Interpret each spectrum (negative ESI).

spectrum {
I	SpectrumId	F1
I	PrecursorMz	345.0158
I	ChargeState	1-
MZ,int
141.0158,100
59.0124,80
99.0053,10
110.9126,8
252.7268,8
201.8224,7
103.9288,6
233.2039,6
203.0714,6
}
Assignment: Reads as salt cluster ion (C8H13O9Na4-). (p = 0.91). Retention 0.5 min.

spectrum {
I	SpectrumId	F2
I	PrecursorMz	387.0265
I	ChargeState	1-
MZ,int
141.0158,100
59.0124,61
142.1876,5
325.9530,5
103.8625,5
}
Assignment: Reads as salt cluster ion (C10H15O10Na4-). This scan alone may not settle the call. (p = 0.80). Retention 0.5 min.

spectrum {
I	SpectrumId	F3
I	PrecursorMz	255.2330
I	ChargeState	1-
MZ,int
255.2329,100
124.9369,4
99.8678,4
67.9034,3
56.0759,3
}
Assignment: The ion is C16H31O2-. Retention 0.8 min.

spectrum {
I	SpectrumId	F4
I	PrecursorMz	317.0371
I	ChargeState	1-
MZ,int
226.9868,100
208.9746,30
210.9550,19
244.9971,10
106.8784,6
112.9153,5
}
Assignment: Likely inorganic or metal-containing ion. (p = 0.80). Retention 1.0 min.

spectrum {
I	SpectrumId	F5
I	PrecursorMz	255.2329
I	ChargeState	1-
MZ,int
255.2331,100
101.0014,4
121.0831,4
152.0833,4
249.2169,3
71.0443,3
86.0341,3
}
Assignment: Best ion formula, uncertain: C16H31O2-. This scan alone may not settle the call. Retention 1.2 min.

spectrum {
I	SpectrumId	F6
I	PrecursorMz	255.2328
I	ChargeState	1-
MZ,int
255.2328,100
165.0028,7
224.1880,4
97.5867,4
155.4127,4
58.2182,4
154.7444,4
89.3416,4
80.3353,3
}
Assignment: Best ion formula, uncertain: C16H31O2-. This scan alone may not settle the call. Retention 1.4 min.

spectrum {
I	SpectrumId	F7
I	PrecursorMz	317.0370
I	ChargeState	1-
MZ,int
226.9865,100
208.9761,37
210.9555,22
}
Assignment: Likely inorganic or metal-containing ion. (p = 0.80). Retention 1.4 min.

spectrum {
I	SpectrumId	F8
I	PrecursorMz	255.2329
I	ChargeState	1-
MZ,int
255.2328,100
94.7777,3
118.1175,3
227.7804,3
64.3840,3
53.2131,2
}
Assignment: Best ion formula, uncertain: C16H31O2-. This scan alone may not settle the call. Retention 1.5 min.

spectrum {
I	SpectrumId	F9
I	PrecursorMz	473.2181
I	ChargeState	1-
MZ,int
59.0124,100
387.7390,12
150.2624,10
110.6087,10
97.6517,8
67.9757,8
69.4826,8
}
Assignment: Best ion formula, uncertain: C26H33O8-. Retention 1.6 min.

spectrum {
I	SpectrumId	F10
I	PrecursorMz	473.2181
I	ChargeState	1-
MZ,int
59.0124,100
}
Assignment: Best ion formula, uncertain: C26H33O8-. Retention 1.7 min.

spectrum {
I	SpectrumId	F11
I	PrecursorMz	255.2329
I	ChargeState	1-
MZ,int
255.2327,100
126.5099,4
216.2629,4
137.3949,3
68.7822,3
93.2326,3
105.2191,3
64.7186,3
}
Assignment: Best ion formula, uncertain: C16H31O2-. This scan alone may not settle the call. Retention 1.8 min.

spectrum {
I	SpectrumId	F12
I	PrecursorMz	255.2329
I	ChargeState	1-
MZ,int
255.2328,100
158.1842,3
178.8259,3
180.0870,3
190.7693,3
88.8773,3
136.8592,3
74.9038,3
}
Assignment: Best ion formula, uncertain: C16H31O2-. Retention 1.9 min.

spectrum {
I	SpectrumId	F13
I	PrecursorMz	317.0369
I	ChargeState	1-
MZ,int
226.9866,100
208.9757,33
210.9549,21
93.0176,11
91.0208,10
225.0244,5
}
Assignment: Likely inorganic or metal-containing ion. (p = 0.80). Retention 2.0 min.

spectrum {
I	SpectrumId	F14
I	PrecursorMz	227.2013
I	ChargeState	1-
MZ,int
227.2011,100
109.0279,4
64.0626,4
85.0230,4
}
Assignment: Best ion formula, uncertain: C14H27O2-. Retention 2.1 min.

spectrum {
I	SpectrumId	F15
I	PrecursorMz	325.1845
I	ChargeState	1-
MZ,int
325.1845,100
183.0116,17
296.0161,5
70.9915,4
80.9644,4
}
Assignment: Best ion formula, uncertain: C18H29O3S-. (p = 0.54). Retention 2.2 min.
Peaks:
- 183.0116 = C8H7O3S- (C10H22 lost)
- 325.1845 = C18H29O3S- (precursor)
Candidates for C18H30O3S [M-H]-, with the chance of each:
- Dodecylbenzenesulfonic acid, CCCCCCCCCCCCc1ccc(S(=O)(=O)O)cc1, p=0.30
- 2-dodecylbenzenesulfonic acid, CCCCCCCCCCCCc1ccccc1S(=O)(=O)O, p=0.03
- none of these, p=0.67

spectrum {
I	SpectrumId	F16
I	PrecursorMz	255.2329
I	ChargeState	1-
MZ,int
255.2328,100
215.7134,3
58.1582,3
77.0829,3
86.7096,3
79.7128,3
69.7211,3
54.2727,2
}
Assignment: Best ion formula, uncertain: C16H31O2-. This scan alone may not settle the call. Retention 2.2 min.

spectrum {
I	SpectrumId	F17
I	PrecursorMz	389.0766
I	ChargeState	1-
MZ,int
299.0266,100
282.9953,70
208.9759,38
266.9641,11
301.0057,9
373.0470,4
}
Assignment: Formula candidates: C12H21O12S-, score 0.14; C13H17N4O8S-, score 0.09. Retention 2.3 min.

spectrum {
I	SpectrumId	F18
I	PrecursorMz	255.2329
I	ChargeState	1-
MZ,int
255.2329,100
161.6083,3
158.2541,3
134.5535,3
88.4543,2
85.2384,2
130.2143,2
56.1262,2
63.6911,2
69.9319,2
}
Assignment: Best ion formula, uncertain: C16H31O2-. This scan alone may not settle the call. Retention 2.3 min.

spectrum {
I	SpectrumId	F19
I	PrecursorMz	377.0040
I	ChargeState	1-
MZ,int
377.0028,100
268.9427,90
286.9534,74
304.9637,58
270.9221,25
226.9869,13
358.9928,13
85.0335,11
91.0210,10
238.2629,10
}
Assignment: Likely inorganic or metal-containing ion. (p = 0.80). Retention 2.3 min.

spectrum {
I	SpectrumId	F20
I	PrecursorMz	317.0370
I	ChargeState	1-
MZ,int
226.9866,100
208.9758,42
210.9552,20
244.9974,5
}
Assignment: Likely inorganic or metal-containing ion. (p = 0.80). Retention 2.3 min.

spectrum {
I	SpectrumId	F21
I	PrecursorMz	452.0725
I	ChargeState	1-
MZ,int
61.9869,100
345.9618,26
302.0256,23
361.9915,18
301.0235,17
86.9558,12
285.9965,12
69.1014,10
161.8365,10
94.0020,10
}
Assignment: Likely inorganic or metal-containing ion. (p = 0.80) The spectrum may be mixed. Retention 2.4 min.

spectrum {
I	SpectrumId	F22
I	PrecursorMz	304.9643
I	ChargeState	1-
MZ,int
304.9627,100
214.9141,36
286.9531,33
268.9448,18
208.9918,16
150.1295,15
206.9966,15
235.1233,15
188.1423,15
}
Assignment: Likely inorganic or metal-containing ion. This scan alone may not settle the call. (p = 0.78). Retention 2.4 min.

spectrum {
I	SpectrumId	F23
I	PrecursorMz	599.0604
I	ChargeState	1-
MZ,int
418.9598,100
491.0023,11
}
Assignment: Likely inorganic or metal-containing ion. (p = 0.65). Retention 2.4 min.

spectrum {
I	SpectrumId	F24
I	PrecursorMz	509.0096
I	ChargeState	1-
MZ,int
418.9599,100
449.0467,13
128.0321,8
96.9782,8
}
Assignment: Likely inorganic or metal-containing ion. (p = 0.65). Retention 2.5 min.

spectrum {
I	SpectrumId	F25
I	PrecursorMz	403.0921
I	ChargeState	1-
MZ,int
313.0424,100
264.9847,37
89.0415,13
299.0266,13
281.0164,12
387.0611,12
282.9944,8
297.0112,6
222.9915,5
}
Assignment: Formula candidates: C13H23O12S-, score 0.31. Retention 2.5 min.

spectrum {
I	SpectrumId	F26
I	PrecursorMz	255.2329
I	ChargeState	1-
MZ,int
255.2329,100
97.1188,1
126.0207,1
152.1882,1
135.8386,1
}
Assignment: Best ion formula, uncertain: C16H31O2-. Retention 2.5 min.

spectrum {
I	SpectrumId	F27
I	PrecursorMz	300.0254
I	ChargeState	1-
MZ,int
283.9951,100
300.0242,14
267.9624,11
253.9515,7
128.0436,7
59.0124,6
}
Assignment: Best ion formula, uncertain: C16H11ClNOS-. This scan alone may not settle the call. (p = 0.88). Retention 2.5 min.
Peaks:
- 283.9951 = C15H7ClNOS- (CH4 lost)
- 300.0242 = C16H11ClNOS- (precursor)
Candidates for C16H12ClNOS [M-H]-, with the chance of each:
- CC1=C(C(=O)c2ccccc2)Sc2cc(Cl)ccc2N1, p=0.07
- (7-chloro-1H-indol-3-yl)-(2-methylsulfanylphenyl)methanone, CSc1ccccc1C(=O)c1c[nH]c2c(Cl)cccc12, p=0.04
- (4-chloro-1H-indol-3-yl)-(2-methylsulfanylphenyl)methanone, CSc1ccccc1C(=O)c1c[nH]c2cccc(Cl)c12, p=0.03
- none of these, p=0.86

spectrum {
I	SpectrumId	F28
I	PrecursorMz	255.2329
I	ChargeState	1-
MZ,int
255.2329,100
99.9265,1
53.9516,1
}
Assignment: Best ion formula, uncertain: C16H31O2-. This scan alone may not settle the call. Retention 2.6 min.

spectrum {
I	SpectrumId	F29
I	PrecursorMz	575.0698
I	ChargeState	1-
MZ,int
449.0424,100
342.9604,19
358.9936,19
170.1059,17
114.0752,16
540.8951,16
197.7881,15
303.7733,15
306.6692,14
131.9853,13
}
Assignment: Not annotated. Retention 2.7 min.

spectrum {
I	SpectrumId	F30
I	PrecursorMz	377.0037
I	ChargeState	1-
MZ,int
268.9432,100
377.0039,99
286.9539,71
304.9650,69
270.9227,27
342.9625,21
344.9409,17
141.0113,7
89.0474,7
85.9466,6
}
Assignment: Likely inorganic or metal-containing ion. (p = 0.80). Retention 2.7 min.

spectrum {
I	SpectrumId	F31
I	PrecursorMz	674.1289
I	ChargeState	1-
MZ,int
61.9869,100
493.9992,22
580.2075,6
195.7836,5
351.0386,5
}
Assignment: Likely inorganic or metal-containing ion. (p = 0.65). Retention 2.7 min.

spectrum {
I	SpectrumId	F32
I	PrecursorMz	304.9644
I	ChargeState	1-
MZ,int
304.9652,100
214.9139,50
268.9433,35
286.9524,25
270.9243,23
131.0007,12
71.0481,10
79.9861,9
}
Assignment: Likely inorganic or metal-containing ion. (p = 0.80). Retention 2.7 min.

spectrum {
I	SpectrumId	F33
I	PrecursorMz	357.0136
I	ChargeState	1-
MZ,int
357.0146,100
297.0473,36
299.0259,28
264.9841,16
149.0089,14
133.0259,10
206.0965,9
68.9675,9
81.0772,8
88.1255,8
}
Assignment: Unknown. Retention 2.7 min.

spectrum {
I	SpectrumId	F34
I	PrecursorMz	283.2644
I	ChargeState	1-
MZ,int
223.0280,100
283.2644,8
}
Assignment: Best ion formula, uncertain: C18H35O2-. Much of the strong signal is not assigned to this ion. Retention 2.7 min.

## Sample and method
Organism or sample type: Homo sapiens
Instrument: Thermo Scientific Q Exactive Orbitrap
Clinical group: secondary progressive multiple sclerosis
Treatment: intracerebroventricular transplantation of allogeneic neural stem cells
Method: lipidomics negative mode
Time: 6 months after transplantation
Material: cerebrospinal fluid
Run details: time group: FU6
Data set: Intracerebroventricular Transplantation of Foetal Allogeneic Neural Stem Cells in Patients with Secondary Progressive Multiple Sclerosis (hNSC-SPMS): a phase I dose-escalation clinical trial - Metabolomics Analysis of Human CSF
